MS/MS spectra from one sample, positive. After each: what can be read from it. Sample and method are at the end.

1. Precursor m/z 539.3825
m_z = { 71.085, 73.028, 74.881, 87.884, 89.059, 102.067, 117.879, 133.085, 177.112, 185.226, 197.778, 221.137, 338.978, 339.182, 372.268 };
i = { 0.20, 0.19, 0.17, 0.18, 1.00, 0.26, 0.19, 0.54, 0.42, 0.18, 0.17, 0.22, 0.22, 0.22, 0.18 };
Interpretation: Best ion formula, uncertain: C33H51N2O4+. The spectrum may be mixed. RT 41 s. CE 35.
Peak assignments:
- 185.226 C13H29+
- 73.028 C3H5O2+
- 71.085 C5H11+

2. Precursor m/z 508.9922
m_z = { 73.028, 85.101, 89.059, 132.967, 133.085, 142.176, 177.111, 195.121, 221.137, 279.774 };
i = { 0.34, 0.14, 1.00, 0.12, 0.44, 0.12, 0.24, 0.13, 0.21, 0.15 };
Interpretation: No formula scored well. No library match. The spectrum may be mixed. RT 31 s. CE 35.

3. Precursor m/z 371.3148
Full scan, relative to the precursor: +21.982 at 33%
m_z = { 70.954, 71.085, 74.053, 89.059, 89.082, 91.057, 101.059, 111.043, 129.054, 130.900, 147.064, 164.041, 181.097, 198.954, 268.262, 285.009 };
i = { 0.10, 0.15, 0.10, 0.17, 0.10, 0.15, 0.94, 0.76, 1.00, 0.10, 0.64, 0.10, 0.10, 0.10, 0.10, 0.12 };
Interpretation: Likely Di(2-ethylhexyl) adipate, CCCCC(CC)COC(=O)CCCCC(=O)OCC(CC)CCCC (C22H42O4, [M+H]+). Likely class: Fatty Acyls. RT 99 s. CE 35.
Peak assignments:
- 147.064 C6H11O4+
- 129.054 C6H9O3+
- 111.043 C6H7O2+
- 101.059 C5H9O2+
- 71.085 C5H11+
Possible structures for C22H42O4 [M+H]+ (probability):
- Di(2-ethylhexyl) adipate, CCCCC(CC)COC(=O)CCCCC(=O)OCC(CC)CCCC (73%)
- Dioctyl adipate, CCCCCCCCOC(=O)CCCCC(=O)OCCCCCCCC (7%)
- not listed (20%)

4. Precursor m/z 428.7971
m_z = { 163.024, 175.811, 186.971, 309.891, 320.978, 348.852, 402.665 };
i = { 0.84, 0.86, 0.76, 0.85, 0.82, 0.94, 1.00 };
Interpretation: Likely inorganic or metal-containing ion. RT 32 s. CE 35.

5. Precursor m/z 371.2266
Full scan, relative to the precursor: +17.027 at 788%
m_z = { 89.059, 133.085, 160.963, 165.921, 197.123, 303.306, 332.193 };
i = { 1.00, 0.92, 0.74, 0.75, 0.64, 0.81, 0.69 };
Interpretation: Best ion formula, uncertain: C16H35O9+. Another ion of the same compound would help confirm this. Much of the strong signal is not assigned to this ion. RT 94 s. CE 35.

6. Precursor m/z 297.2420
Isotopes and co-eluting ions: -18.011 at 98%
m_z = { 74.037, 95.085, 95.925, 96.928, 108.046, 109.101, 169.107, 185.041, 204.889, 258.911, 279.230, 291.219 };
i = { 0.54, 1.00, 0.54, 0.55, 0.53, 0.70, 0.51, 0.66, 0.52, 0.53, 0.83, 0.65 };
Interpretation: Composition C18H33O3+; not identified further. A better scan would help confirm this. Much of the strong signal is not assigned to this ion. RT 102 s. CE 35.

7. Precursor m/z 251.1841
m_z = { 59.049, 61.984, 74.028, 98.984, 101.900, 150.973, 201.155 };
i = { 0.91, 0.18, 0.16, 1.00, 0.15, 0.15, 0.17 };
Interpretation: Composition C12H27O5+; not identified further. A better scan would help confirm this. Much of the strong signal is not assigned to this ion. RT 10 s. CE 35.

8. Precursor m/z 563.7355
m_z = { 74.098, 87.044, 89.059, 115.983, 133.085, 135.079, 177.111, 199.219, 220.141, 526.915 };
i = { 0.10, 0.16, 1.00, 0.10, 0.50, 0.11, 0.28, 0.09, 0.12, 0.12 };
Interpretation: No formula scored well. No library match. The spectrum may be mixed. RT 82 s. CE 35.

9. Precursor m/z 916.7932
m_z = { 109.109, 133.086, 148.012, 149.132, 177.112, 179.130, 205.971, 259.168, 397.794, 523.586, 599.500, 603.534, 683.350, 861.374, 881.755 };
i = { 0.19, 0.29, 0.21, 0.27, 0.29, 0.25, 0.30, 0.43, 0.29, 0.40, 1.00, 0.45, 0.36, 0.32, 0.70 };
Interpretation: Best ion formula, uncertain: C57H106NO7+. RT 100 s. CE 35.
Peak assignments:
- 881.755 C57H101O6+ (loss of H2O + NH3)
- 599.500 C39H67O4+
- 259.168 C17H23O2+
- 179.130 C11H17NO+•
- 149.132 C11H17+

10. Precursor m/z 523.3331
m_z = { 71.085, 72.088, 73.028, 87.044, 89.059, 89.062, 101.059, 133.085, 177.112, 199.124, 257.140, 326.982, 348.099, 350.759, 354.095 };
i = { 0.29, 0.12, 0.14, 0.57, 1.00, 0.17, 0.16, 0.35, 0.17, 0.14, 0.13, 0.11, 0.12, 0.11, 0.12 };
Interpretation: Formula candidates: C26H48N2NaO7+ 0.13. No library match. The spectrum may be mixed. RT 99 s. CE 35.

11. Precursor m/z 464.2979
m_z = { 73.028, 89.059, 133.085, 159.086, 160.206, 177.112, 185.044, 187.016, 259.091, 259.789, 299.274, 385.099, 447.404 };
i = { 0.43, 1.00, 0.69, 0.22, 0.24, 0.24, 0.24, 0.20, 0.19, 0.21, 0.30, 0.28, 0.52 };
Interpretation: Best ion formula, uncertain: C26H42NO6+. A better scan would help confirm this. RT 58 s. CE 35.
Peak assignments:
- 185.044 C8H9O5+
- 73.028 C3H5O2+

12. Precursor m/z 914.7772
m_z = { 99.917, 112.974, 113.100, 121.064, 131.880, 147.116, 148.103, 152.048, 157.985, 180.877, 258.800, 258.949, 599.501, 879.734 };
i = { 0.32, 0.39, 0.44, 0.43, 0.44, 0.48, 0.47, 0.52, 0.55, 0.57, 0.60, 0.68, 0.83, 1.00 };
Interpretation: Best ion formula, uncertain: C57H104NO7+. Much of the strong signal is not assigned to this ion. RT 97 s. CE 35.

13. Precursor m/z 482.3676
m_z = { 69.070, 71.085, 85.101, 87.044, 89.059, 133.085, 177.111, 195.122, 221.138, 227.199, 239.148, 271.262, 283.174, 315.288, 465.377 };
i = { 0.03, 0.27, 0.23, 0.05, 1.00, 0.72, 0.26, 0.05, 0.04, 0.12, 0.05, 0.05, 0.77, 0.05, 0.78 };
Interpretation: No formula scored well. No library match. The spectrum may be mixed. RT 107 s. CE 35.

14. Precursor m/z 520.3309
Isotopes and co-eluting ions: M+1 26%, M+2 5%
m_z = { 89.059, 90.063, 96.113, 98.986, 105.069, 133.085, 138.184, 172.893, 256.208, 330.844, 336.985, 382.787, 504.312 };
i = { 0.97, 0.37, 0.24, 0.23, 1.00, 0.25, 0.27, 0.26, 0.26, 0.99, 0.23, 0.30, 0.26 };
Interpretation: Best ion formula, uncertain: C22H50NO12+. This spectrum alone may not be enough to confirm it. Much of the strong signal is not assigned to this ion. RT 32 s. CE 35.

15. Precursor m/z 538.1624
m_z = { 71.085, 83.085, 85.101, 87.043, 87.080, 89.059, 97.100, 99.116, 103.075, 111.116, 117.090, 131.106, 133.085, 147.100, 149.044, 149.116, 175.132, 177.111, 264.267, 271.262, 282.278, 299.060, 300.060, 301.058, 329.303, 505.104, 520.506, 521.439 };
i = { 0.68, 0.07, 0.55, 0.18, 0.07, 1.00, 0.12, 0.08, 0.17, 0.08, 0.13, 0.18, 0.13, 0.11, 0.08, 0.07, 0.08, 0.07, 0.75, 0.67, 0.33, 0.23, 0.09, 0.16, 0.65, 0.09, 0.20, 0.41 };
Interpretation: No formula scored well. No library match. The spectrum may be mixed. RT 102 s. CE 35.

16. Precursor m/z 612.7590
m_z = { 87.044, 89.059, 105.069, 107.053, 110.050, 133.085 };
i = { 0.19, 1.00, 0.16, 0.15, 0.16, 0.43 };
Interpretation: No formula scored well. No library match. The spectrum may be mixed. RT 29 s. CE 35.

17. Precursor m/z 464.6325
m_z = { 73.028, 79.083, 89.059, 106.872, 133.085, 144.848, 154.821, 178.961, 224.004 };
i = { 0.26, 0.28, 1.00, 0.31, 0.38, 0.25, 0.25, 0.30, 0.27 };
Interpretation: No formula scored well. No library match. RT 91 s. CE 35.

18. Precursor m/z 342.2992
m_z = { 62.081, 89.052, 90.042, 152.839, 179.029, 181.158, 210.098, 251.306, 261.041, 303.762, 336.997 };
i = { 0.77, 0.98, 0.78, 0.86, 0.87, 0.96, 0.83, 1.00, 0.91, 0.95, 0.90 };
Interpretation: Best ion formula, uncertain: C20H40NO3+. Much of the strong signal is not assigned to this ion. RT 107 s. CE 35.

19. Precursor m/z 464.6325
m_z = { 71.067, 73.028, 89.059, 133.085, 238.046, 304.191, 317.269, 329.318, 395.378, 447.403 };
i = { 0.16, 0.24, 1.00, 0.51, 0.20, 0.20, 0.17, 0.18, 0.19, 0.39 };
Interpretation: No formula scored well. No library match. RT 62 s. CE 35.

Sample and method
Sample origin: Homo sapiens
Acquired on: Obitrap ID-X Tribrid
Study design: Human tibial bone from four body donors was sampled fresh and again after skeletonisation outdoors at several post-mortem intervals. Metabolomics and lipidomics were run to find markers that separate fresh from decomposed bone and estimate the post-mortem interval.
Decomposition stage: Fresh
Clinical group: deceased body donor
Material: tibial bone
Time: 2-10 days (fresh, pre-placement)
Method: HILIC, positive ESI, metabolomics
Study: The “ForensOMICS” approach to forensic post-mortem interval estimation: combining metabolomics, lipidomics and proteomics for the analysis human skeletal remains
